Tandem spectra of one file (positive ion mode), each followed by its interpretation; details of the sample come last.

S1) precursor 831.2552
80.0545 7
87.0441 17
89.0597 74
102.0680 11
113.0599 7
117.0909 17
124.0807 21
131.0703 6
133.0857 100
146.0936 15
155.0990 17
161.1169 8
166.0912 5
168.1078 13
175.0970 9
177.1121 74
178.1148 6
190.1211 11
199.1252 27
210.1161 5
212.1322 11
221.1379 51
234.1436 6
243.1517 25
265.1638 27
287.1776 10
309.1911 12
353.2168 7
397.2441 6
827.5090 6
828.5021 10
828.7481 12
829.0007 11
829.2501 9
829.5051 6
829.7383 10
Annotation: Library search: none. No formula scored well. Small ions: 161.1169 C8H17O3+, 133.0857 C6H13O3+, 131.0703 C6H11O3+, 117.0909 C6H13O2+, 113.0599 C6H9O2+, 89.0597 C4H9O2+, 87.0441 C4H7O2+. Commonly read as 133.0857 (polyethylene glycol unit), 89.0597 (polyethylene glycol unit), though other structures fit. Observed at 4.5 min.

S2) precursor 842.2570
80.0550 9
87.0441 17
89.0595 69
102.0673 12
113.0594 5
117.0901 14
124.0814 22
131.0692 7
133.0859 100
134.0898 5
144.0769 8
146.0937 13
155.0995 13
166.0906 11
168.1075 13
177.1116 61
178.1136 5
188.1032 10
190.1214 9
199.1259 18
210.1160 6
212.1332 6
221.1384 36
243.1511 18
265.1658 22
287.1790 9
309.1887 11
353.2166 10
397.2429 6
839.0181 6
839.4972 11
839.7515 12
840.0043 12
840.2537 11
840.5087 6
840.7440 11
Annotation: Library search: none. No formula scored well. Small ions: 133.0859 C6H13O3+, 113.0594 C6H9O2+, 89.0595 C4H9O2+, 87.0441 C4H7O2+. Commonly read as 133.0859 (polyethylene glycol unit), 89.0595 (polyethylene glycol unit), though other structures fit. Observed at 4.5 min.

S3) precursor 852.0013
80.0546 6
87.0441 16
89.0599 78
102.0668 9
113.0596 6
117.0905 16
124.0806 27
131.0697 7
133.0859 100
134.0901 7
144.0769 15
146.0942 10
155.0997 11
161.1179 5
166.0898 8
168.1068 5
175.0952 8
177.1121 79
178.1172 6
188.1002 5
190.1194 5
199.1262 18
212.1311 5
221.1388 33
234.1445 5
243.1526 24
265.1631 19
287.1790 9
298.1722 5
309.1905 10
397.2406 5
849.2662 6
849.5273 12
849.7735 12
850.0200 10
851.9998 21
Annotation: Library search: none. No formula scored well. Small ions: 133.0859 C6H13O3+, 113.0596 C6H9O2+, 89.0599 C4H9O2+, 87.0441 C4H7O2+. Commonly read as 133.0859 (polyethylene glycol unit), 89.0599 (polyethylene glycol unit), though other structures fit. Observed at 4.5 min.

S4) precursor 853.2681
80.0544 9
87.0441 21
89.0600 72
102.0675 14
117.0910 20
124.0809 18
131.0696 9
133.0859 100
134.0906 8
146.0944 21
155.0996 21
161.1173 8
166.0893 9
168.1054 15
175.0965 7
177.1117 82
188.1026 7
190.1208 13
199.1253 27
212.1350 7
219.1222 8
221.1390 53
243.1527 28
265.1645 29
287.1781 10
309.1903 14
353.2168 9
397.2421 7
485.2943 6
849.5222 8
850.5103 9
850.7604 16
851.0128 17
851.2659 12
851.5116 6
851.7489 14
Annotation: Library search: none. No formula scored well. Small ions: 161.1173 C8H17O3+, 133.0859 C6H13O3+, 117.0910 C6H13O2+, 89.0600 C4H9O2+, 87.0441 C4H7O2+. Commonly read as 133.0859 (polyethylene glycol unit), 89.0600 (polyethylene glycol unit), though other structures fit. Observed at 4.5 min.

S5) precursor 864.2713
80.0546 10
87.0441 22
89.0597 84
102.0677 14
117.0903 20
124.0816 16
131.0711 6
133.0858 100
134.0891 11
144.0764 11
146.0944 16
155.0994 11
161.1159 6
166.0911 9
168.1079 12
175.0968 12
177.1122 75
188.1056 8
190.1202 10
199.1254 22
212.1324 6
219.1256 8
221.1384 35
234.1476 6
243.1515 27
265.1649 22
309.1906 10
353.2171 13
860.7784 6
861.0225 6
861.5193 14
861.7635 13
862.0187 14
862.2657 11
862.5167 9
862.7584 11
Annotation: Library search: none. No formula scored well. Small ions: 144.0764 C5H10N3O2+, 133.0858 C6H13O3+, 89.0597 C4H9O2+, 87.0441 C4H7O2+. Commonly read as 133.0858 (polyethylene glycol unit), 89.0597 (polyethylene glycol unit), though other structures fit. Observed at 4.5 min.

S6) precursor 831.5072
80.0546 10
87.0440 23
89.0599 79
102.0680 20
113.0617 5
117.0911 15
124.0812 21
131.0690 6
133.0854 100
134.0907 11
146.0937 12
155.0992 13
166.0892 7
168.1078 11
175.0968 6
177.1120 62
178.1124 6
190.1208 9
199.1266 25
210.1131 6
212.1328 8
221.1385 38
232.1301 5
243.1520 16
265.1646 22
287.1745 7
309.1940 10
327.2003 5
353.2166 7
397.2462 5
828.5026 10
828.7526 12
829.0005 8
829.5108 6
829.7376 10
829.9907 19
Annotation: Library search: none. No formula scored well. Small ions: 117.0911 C6H13O2+, 89.0599 C4H9O2+, 87.0440 C4H7O2+. Commonly read as 89.0599 (polyethylene glycol unit), though other structures fit. Observed at 4.5 min.

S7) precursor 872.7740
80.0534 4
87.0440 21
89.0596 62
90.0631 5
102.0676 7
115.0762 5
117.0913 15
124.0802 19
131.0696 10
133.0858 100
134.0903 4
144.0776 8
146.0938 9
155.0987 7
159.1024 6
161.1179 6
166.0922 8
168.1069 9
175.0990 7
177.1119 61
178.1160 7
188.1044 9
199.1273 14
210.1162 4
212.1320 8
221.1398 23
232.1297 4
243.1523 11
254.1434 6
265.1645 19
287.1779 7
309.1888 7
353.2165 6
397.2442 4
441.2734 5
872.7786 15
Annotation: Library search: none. No formula scored well. Small ions: 133.0858 C6H13O3+, 117.0913 C6H13O2+, 89.0596 C4H9O2+, 87.0440 C4H7O2+. Commonly read as 133.0858 (polyethylene glycol unit), 89.0596 (polyethylene glycol unit), though other structures fit. Observed at 4.5 min.

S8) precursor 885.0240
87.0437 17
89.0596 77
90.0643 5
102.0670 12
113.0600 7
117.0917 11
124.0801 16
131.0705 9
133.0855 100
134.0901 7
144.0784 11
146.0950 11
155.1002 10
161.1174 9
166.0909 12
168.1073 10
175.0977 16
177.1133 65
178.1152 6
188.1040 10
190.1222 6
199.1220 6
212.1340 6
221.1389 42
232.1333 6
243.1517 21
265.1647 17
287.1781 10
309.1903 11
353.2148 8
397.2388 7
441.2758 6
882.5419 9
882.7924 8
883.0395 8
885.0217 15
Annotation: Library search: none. No formula scored well. Small ions: 161.1174 C8H17O3+, 133.0855 C6H13O3+, 131.0705 C6H11O3+, 113.0600 C6H9O2+, 89.0596 C4H9O2+, 87.0437 C4H7O2+. Commonly read as 133.0855 (polyethylene glycol unit), 89.0596 (polyethylene glycol unit), though other structures fit. Observed at 4.5 min.

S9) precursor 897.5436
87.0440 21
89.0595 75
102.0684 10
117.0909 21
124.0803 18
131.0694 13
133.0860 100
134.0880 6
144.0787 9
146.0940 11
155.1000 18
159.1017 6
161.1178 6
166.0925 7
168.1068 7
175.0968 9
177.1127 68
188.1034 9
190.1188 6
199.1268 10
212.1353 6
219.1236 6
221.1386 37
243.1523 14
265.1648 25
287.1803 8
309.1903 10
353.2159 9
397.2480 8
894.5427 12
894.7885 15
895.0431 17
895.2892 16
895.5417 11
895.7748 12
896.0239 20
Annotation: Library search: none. No formula scored well. Small ions: 159.1017 C8H15O3+, 133.0860 C6H13O3+, 117.0909 C6H13O2+, 89.0595 C4H9O2+, 87.0440 C4H7O2+. Commonly read as 133.0860 (polyethylene glycol unit), 89.0595 (polyethylene glycol unit), though other structures fit. Observed at 4.5 min.

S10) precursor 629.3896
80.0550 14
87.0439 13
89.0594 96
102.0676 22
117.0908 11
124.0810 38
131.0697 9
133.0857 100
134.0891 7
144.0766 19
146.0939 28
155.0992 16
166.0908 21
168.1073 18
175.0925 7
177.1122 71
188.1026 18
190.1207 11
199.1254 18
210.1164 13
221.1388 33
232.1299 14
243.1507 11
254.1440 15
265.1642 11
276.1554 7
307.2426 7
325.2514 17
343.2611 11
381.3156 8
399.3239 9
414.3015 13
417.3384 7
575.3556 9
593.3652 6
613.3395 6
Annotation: Best ion formula, uncertain: C33H57O11+. This scan alone may not settle the call. (p = 0.78). Observed at 4.5 min.
Annotated peaks: 87.0439 C4H7O2+; 89.0594 C4H9O2+; 117.0908 C6H13O2+; 131.0697 C6H11O3+; 133.0857 C6H13O3+; 177.1122 C8H17O4+; 221.1388 C10H21O5+; 265.1642 C12H25O6+; 307.2426 C23H31+; 325.2514 C23H33O+; 343.2611 C23H35O2+; 399.3239 C27H43O2+; 575.3556 C33H51O8+; 593.3652 C33H53O9+
Chance of each structure for C33H56O11 [M+H]+: CC(CC(CC(C)(C)O)OC1OC(C(=O)O)C(O)C(O)C1O)C1CCC2C3C(O)CC4CC(O)CCC4(C)C3CC(O)C12C: 10%; none of these: 90%

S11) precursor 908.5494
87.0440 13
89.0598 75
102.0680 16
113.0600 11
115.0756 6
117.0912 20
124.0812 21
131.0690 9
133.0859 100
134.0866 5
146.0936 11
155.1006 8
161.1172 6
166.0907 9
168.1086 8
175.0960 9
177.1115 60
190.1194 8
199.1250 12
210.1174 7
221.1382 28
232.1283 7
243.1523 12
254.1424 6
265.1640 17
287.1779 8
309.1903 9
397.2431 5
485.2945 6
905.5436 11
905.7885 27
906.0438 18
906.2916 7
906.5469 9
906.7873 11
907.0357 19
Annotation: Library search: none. No formula scored well. Small ions: 161.1172 C8H17O3+, 133.0859 C6H13O3+, 117.0912 C6H13O2+, 115.0756 C6H11O2+, 113.0600 C6H9O2+, 89.0598 C4H9O2+, 87.0440 C4H7O2+. Commonly read as 133.0859 (polyethylene glycol unit), 89.0598 (polyethylene glycol unit), though other structures fit. Observed at 4.6 min.

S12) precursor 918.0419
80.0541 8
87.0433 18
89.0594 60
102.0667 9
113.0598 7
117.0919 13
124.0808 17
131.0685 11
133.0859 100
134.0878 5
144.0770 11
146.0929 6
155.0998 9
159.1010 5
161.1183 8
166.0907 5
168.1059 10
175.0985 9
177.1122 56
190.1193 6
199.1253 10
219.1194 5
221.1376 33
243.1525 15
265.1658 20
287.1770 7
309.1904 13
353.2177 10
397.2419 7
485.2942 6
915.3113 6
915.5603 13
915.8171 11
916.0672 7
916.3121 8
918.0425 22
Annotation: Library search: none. No formula scored well. Small ions: 133.0859 C6H13O3+, 113.0598 C6H9O2+, 89.0594 C4H9O2+, 87.0433 C4H7O2+. Commonly read as 133.0859 (polyethylene glycol unit), 89.0594 (polyethylene glycol unit), though other structures fit. Observed at 4.6 min.

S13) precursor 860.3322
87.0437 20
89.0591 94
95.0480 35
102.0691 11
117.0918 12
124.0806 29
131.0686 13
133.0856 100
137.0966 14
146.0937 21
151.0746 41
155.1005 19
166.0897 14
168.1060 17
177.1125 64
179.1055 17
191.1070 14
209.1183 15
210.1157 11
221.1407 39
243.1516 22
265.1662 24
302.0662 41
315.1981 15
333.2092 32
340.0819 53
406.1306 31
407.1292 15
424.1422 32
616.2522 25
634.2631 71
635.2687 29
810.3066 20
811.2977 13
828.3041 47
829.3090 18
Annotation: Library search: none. No formula scored well. Losses from the precursor: CH4O to 828.3041. Small ions: 133.0856 C6H13O3+, 89.0591 C4H9O2+, 87.0437 C4H7O2+. Commonly read as 133.0856 (polyethylene glycol unit), 89.0591 (polyethylene glycol unit), though other structures fit. Observed at 4.6 min.

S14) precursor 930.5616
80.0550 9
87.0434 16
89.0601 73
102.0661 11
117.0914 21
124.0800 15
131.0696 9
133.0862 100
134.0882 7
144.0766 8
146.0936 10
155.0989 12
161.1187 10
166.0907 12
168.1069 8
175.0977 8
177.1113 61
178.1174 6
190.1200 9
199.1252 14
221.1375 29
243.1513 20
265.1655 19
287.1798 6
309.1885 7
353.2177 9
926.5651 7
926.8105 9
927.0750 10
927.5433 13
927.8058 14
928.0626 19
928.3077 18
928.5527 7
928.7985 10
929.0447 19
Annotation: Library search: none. No formula scored well. Small ions: 133.0862 C6H13O3+, 117.0914 C6H13O2+, 89.0601 C4H9O2+, 87.0434 C4H7O2+. Commonly read as 133.0862 (polyethylene glycol unit), 89.0601 (polyethylene glycol unit), though other structures fit. Observed at 4.6 min.

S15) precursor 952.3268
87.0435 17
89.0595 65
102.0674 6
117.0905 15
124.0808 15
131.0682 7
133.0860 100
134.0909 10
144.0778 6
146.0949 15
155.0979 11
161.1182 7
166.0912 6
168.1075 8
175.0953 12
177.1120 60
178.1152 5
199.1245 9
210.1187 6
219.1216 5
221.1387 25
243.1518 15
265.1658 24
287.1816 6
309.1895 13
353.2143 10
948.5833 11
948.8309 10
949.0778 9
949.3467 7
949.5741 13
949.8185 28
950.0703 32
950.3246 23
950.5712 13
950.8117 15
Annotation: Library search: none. No formula scored well. Small ions: 133.0860 C6H13O3+, 89.0595 C4H9O2+, 87.0435 C4H7O2+. Commonly read as 133.0860 (polyethylene glycol unit), 89.0595 (polyethylene glycol unit), though other structures fit. Observed at 4.6 min.

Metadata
Organism or sample type: Homo sapiens
Mass spectrometer: maXis
Study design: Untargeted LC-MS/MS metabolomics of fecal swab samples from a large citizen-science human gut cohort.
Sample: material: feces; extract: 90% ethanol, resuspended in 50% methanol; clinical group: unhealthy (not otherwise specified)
Study: AmericanGut3K dataset
